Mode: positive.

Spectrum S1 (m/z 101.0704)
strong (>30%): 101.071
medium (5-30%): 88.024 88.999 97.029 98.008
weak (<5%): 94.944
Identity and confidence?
Best ion formula, uncertain: C4H9N2O+. This scan alone may not settle the call. Elutes at 543 s.

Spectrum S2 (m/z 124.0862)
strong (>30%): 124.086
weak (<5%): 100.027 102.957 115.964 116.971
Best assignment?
Best ion formula, uncertain: C6H10N3+. This scan alone may not settle the call. Elutes at 544 s.

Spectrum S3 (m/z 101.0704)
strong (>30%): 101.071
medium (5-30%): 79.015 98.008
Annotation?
Best ion formula, uncertain: C4H9N2O+. This scan alone may not settle the call. Elutes at 554 s.

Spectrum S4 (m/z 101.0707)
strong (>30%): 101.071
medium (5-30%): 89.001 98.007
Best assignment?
Best ion formula, uncertain: C4H9N2O+. Elutes at 565 s.

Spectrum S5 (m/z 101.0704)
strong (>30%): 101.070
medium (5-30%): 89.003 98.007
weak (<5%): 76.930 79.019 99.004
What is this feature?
Best ion formula, uncertain: C4H9N2O+. This scan alone may not settle the call. Elutes at 566 s.

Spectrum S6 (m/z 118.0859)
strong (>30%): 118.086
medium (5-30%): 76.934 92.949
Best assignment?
Best ion formula, uncertain: C5H12NO2+. Elutes at 570 s.

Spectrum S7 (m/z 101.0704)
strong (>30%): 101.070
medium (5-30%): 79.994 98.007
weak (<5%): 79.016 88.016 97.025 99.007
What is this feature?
Ion formula C4H9N2O+; adduct and structure open. This scan alone may not settle the call. Elutes at 571 s.

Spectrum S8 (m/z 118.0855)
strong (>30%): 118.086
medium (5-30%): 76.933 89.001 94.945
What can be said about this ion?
Best ion formula, uncertain: C5H12NO2+. This scan alone may not settle the call. Elutes at 574 s.

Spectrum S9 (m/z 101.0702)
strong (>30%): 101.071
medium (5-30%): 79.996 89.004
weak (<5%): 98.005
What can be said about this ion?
Best ion formula, uncertain: C4H9N2O+. This scan alone may not settle the call. Elutes at 574 s.

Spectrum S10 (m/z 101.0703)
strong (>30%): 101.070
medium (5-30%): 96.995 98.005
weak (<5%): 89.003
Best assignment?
Ion formula C4H9N2O+; adduct and structure open. This scan alone may not settle the call. Elutes at 585 s.

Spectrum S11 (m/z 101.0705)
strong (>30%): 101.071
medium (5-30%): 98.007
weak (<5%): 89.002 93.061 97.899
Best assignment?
C4H9N2O+; most likely C4H8N2O as [M+H]+. No structure assigned. Elutes at 591 s.

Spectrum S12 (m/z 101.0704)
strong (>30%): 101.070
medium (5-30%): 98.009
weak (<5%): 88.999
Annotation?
Ion formula C4H9N2O+; adduct and structure open. This scan alone may not settle the call. Elutes at 594 s.

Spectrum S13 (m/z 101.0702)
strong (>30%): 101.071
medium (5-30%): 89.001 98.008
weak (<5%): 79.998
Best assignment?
Ion formula C4H9N2O+; adduct and structure open. This scan alone may not settle the call. Elutes at 595 s.

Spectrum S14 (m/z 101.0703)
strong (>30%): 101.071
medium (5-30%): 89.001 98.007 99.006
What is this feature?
Best ion formula, uncertain: C4H9N2O+. This scan alone may not settle the call. Elutes at 596 s.

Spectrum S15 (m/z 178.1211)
strong (>30%): 178.122 [C11H16NO+ (precursor)]
medium (5-30%): 119.050 [C8H7O+ (loss of C3H9N)] 135.918 137.917
weak (<5%): 150.912 153.942
What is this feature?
Best ion formula, uncertain: C11H16NO+. This scan alone may not settle the call. Elutes at 599 s.

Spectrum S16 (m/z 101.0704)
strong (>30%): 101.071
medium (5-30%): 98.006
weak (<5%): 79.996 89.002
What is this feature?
Ion formula C4H9N2O+; adduct and structure open. This scan alone may not settle the call. Elutes at 601 s.

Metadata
MS platform: maXis
Run type: pooled QC
Dataset: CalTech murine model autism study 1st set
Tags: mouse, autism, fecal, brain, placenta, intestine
